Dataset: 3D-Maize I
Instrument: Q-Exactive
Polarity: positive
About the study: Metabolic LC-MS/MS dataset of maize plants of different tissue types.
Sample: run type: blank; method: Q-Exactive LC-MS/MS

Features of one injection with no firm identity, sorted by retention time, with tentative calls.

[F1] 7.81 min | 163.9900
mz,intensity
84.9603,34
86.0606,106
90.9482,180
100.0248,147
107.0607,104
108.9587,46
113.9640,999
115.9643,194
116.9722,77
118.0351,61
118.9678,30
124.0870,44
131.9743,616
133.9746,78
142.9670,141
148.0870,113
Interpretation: Likely inorganic or metal-containing ion.

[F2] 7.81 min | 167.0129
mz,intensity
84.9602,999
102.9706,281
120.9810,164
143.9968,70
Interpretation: Likely inorganic or metal-containing ion.

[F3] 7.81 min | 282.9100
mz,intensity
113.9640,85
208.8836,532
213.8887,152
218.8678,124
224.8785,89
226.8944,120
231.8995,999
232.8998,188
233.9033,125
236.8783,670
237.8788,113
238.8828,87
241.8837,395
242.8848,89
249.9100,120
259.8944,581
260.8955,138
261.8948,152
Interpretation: Likely inorganic or metal-containing ion.

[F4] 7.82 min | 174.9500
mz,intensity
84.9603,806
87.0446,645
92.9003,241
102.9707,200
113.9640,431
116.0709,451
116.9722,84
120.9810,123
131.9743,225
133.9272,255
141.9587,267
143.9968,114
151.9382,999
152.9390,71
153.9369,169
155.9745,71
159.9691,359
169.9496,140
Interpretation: Likely inorganic or metal-containing ion.

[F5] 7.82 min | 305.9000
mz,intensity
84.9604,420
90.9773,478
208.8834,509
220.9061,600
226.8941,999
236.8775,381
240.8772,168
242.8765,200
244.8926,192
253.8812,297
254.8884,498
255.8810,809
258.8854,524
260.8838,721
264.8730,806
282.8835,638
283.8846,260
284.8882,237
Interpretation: Likely inorganic or metal-containing ion.

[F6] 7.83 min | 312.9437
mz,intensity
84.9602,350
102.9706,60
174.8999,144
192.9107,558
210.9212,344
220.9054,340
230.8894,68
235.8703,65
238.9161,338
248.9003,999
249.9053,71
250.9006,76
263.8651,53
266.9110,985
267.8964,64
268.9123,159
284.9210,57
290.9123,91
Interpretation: Likely inorganic or metal-containing ion.

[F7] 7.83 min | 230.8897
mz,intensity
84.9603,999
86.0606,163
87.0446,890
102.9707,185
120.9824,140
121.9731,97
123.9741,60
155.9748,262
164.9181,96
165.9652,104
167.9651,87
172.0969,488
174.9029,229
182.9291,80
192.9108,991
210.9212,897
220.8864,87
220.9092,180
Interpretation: Likely inorganic or metal-containing ion.

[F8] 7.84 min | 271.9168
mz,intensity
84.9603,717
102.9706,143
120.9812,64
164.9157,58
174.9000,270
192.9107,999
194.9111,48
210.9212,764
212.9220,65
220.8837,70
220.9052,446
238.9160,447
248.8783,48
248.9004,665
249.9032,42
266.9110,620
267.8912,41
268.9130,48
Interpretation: Likely inorganic or metal-containing ion.

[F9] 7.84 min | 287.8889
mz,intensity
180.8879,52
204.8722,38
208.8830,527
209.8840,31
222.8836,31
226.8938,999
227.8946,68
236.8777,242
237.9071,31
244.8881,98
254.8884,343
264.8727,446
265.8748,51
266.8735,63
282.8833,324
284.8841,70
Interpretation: Likely inorganic or metal-containing ion.

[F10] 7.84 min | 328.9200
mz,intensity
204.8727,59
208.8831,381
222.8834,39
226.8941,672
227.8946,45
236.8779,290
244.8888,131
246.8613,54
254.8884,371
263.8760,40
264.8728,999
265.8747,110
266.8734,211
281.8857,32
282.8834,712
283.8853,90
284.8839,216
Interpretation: Likely inorganic or metal-containing ion.

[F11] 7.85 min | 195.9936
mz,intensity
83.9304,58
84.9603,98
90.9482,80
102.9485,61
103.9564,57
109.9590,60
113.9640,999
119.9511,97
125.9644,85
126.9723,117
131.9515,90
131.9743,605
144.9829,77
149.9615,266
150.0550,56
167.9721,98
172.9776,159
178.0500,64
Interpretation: Likely inorganic or metal-containing ion.

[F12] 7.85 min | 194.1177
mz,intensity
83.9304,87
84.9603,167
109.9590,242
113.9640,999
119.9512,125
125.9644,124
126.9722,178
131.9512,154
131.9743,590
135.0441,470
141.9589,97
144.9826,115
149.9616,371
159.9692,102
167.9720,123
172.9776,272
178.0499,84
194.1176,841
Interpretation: Best ion formula, uncertain: C11H16NO2+. Some main peaks are unassigned, so the spectrum may be mixed.

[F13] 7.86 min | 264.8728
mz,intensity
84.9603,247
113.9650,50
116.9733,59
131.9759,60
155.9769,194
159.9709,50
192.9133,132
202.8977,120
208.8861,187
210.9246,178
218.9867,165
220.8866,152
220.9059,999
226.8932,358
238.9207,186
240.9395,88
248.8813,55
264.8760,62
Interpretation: Likely inorganic or metal-containing ion.

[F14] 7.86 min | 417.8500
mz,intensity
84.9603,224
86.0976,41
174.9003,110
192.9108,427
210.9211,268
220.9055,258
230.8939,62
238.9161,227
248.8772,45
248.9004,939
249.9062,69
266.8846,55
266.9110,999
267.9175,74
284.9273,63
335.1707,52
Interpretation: Likely inorganic or metal-containing ion.

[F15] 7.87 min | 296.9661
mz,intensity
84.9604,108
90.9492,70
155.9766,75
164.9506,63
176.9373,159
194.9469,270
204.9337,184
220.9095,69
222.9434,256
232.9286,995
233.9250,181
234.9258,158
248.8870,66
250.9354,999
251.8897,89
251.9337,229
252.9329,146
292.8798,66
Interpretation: Likely inorganic or metal-containing ion.

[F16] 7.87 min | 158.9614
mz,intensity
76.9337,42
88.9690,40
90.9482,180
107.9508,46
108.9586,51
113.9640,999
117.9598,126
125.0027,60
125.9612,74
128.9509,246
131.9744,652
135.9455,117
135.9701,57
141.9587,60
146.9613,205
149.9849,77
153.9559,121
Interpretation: Likely inorganic or metal-containing ion.

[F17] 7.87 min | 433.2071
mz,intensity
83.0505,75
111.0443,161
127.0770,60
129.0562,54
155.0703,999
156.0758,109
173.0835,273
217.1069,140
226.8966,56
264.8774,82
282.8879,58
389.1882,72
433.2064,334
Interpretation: Tentatively Lactone G (AA-DEG), O=C1CCCCC(=O)OCCOCCO1 (C10H16O5, [2M+H]+). Another ion of the same compound would help confirm this.
Peaks: m/z 111.0443 C6H7O2+; m/z 155.0703 C8H11O3+; m/z 433.2064 precursor

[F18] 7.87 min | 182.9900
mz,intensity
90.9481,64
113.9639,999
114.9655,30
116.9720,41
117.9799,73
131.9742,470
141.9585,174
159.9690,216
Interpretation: Likely inorganic or metal-containing ion.

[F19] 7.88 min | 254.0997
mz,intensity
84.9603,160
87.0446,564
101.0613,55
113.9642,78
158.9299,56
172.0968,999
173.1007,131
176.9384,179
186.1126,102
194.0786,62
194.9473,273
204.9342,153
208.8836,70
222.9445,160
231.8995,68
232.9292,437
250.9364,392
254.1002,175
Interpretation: Tentatively 2-[acetyl(2-acetyloxyethyl)amino]ethyl acetate, CC(=O)OCCN(CCOC(C)=O)C(C)=O (C10H17NO5, [M+Na]+).

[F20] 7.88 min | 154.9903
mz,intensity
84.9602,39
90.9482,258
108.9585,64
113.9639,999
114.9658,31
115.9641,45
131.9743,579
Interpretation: Likely inorganic or metal-containing ion.

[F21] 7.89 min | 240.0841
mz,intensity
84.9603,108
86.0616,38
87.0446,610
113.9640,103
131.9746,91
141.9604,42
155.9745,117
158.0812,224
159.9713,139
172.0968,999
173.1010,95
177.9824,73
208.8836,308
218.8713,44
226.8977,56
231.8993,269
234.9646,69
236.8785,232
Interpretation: Best ion formula, uncertain: C9H15NNaO5+. Another ion of the same compound would help confirm this.
Peaks: m/z 87.0446 C4H7O2+; m/z 158.0812 C7H12NO3+ loss of C2H3NaO2; m/z 172.0968 C8H14NO3+ loss of CHNaO2

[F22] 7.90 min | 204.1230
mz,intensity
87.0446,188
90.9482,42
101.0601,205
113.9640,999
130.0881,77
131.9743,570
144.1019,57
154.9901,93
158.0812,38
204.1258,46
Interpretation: The ion is C9H18NO4+. This scan alone may not settle the call. Some main peaks are unassigned, so the spectrum may be mixed.

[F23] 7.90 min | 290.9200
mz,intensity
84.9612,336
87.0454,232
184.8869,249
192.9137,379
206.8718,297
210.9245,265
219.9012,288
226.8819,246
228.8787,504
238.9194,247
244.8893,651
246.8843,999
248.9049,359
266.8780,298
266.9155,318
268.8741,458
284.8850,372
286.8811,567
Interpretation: Likely inorganic or metal-containing ion.

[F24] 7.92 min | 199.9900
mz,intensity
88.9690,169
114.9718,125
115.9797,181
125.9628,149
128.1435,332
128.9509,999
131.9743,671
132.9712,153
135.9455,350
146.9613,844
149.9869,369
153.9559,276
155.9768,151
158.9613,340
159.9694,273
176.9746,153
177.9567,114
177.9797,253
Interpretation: Likely inorganic or metal-containing ion.

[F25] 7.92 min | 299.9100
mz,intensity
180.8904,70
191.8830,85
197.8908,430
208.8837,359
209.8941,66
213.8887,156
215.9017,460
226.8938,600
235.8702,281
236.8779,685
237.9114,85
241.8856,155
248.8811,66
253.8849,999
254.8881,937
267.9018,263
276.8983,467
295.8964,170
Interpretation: Likely inorganic or metal-containing ion.
